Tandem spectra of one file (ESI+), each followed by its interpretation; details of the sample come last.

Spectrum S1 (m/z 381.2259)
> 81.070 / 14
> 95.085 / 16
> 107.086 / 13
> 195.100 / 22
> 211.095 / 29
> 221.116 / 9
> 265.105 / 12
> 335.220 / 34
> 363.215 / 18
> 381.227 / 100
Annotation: Neutral losses: H2O to 363.215, CH2O2 to 335.220. Low-mass fragments fit 95.085 C7H11+, 81.070 C6H9+. Tentative formulas, best first: C19H34NaO6+ (71% of fragment height). RT = 4.4 min

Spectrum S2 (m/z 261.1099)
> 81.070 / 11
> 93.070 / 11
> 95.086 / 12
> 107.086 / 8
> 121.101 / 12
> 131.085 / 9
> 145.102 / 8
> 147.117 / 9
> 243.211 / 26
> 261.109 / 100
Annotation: Ion C13H18NaO4+, likely [M+Na]+ of C13H18O4; structure open. RT = 4.4 min.
Peaks:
81.070 C6H9+
93.070 C7H9+
95.086 C7H11+
107.086 C8H11+
121.101 C9H13+
131.085 C10H11+
145.102 C11H13+
147.117 C11H15+
261.109 precursor

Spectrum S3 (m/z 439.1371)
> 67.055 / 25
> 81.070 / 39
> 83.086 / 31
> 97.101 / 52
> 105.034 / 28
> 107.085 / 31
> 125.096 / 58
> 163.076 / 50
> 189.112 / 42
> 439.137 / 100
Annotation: Ion C22H24NaO8+, likely [M+Na]+ of C22H24O8; structure open. RT = 4.4 min.
Peaks:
67.055 C5H7+
81.070 C6H9+
83.086 C6H11+
97.101 C7H13+
105.034 C7H5O+
107.085 C8H11+
125.096 C8H13O+
163.076 C10H11O2+
189.112 C9H17O4+
439.137 precursor

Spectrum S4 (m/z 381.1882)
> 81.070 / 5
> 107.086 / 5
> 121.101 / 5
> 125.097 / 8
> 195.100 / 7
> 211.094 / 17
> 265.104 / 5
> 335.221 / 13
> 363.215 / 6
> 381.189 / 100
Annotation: Tentative composition C18H30NaO7+. RT = 4.4 min.
Peaks:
81.070 C6H9+
107.086 C8H11+
121.101 C9H13+
125.097 C8H13O+
195.100 C9H16NaO3+
211.094 C9H16NaO4+
381.189 precursor

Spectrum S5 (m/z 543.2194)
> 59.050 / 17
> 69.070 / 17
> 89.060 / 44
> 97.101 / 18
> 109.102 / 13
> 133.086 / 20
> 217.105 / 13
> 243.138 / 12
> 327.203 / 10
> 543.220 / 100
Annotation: Tentative composition C27H36NaO10+. This scan alone may not settle the call. RT = 4.4 min.
Peaks:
59.050 C3H7O+
69.070 C5H9+
89.060 C4H9O2+
97.101 C7H13+
109.102 C8H13+
133.086 C6H13O3+
217.105 C8H18NaO5+
243.138 C16H19O2+
543.220 precursor

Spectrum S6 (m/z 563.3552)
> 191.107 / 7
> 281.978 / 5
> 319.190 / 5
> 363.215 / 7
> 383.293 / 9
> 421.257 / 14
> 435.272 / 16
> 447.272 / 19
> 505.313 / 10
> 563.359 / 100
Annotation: Ion C30H52NaO8+, likely [M+Na]+ of C30H52O8; structure open. This scan alone may not settle the call. RT = 4.4 min.
Structure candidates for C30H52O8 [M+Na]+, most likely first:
CC(C)(O)C=CCC(C)(O)C1CCC(C)(C2CCC(C3(C)CCC(C(C)(O)CC=CC(C)(C)OO)O3)O2)O1, p=17%
none of these, p=83%
Peaks:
191.107 C12H15O2+
319.190 C19H27O4+
363.215 C19H32NaO5+
383.293 C24H40NaO2+
421.257 C22H38NaO6+
435.272 C23H40NaO6+
447.272 C24H40NaO6+
505.313 C27H46NaO7+
563.359 precursor

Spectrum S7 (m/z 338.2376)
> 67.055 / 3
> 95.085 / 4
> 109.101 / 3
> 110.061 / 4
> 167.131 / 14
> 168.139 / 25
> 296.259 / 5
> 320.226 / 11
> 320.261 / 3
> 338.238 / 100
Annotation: Neutral losses: H2O to 320.226. Low-mass fragments fit 110.061 C6H8NO+, 109.101 C8H13+, 95.085 C7H11+, 67.055 C5H7+. RT = 4.4 min

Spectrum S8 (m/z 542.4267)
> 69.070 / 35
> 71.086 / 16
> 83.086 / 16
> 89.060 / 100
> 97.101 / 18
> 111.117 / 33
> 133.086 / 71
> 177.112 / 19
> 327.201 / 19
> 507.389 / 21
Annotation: Ion C27H60NO9+, likely [M+NH4]+ of C27H56O9; structure open. Class: Organooxygen compounds. RT = 4.4 min.
Structure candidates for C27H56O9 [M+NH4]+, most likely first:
CCCCCCCCCCCC(O)COCCOCCOCCOCCOCCOCCOCCO (in silico), p=9%
CCCCCCCCCCCCOCOCCOCCOCCOCCOCCOCCOCCO, p=5%
none of these, p=86%
Peaks:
69.070 C5H9+
71.086 C5H11+
83.086 C6H11+
89.060 C4H9O2+
97.101 C7H13+
111.117 C8H15+
133.086 C6H13O3+
177.112 C8H17O4+
327.201 C14H31O8+
507.389 C27H55O8+

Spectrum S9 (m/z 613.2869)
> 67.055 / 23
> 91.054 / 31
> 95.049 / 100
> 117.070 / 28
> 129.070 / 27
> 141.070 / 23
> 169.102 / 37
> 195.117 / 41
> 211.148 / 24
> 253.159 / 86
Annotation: Tentative formulas, best first: C30H45O13+ (96% of fragment height). Top candidate: [M+H]+ of C30H44O13. Assuming C30H45O13+: assigned ions: 253.159 C18H21O+, 211.148 C16H19+, 195.117 C15H15+, 169.102 C13H13+, 141.070 C11H9+, 129.070 C10H9+, 117.070 C9H9+, 95.049 C6H7O+, 91.054 C7H7+, 67.055 C5H7+. RT = 4.4 min

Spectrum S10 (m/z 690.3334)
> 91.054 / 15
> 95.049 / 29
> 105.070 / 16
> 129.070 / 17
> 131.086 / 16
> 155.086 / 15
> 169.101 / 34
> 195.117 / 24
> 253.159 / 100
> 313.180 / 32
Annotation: Ion C32H52NO15+, likely [M+NH4]+ of C32H48O15; structure open. RT = 4.4 min.
Peaks:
91.054 C7H7+
95.049 C6H7O+
105.070 C8H9+
129.070 C10H9+
131.086 C10H11+
155.086 C12H11+
169.101 C13H13+
195.117 C15H15+
253.159 C18H21O+
313.180 C20H25O3+

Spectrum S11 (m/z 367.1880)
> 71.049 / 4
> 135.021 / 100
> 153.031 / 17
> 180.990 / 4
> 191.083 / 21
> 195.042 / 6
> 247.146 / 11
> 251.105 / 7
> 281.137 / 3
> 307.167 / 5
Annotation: Tentative formulas, best first: C16H32O7P+ (90% of fragment height); C21H28NaO4+ (90% of fragment height). Top candidate: [M+H]+ of C16H31O7P. Assuming C16H32O7P+: assigned ions: 307.167 C14H28O5P+, 251.105 C10H20O5P+, 247.146 C12H24O3P+, 195.042 C6H12O5P+, 191.083 C8H16O3P+, 153.031 C4H10O4P+, 135.021 C4H8O3P+. RT = 4.4 min

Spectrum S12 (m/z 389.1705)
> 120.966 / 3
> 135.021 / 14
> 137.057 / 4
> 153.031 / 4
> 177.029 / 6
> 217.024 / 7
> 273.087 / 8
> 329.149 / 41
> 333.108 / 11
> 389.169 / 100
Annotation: Ion C16H31NaO7P+, likely [M+Na]+ of C16H31O7P; structure open. RT = 4.5 min.
Peaks:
137.057 C6H10NaO2+
177.029 C4H11NaO4P+
217.024 C6H11NaO5P+
273.087 C10H19NaO5P+
329.149 C14H27NaO5P+
333.108 C12H23NaO7P+
389.169 precursor

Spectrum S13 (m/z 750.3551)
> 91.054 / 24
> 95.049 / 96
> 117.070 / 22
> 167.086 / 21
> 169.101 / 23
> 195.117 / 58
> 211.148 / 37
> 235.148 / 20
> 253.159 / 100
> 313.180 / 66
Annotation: Ion C34H56NO17+, likely [M+NH4]+ of C34H52O17; structure open. RT = 4.5 min.
Peaks:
91.054 C7H7+
95.049 C6H7O+
117.070 C9H9+
167.086 C13H11+
169.101 C13H13+
195.117 C15H15+
211.148 C16H19+
235.148 C18H19+
253.159 C18H21O+
313.180 C20H25O3+

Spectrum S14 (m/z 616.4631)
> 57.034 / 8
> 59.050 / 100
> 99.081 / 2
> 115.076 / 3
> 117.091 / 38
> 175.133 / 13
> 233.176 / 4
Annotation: Likely PPG (10), CC(O)COC(C)COC(C)COC(C)COC(C)COC(C)COC(C)COC(C)COC(C)COC(C)CO (C30H62O11, [M+NH4]+). RT = 4.5 min.
Structure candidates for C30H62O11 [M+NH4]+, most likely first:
PPG (10), CC(O)COC(C)COC(C)COC(C)COC(C)COC(C)COC(C)COC(C)COC(C)COC(C)CO, p=81%
CC(O)COC(C)COC(C)COC(C)COC(C)COCC(C)OCC(C)OCC(C)OCC(C)OCC(C)O, p=6%
none of these, p=13%
Peaks:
57.034 C3H5O+
59.050 C3H7O+
117.091 C6H13O2+
175.133 C9H19O3+

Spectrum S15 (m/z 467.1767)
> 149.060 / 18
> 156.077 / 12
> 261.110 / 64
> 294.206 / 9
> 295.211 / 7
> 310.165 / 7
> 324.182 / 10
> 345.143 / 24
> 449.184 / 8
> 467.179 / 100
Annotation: Low-mass fragments fit 156.077 C6H10N3O2+. RT = 4.5 min

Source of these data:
Sample origin: Homo sapiens
Acquired on: Q Exactive
Study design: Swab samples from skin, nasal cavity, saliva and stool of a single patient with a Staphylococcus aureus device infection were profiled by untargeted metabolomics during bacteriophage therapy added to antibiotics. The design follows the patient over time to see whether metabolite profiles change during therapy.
Run details: treatment: bacteriophage therapy with antibiotics; clinical group: Staphylococcus aureus device infection; material: saliva swab; method: C18 reverse phase, positive ESI, Q Exactive; extract: methanol-water (4:1); time: day 2
Study: Bacteriophage
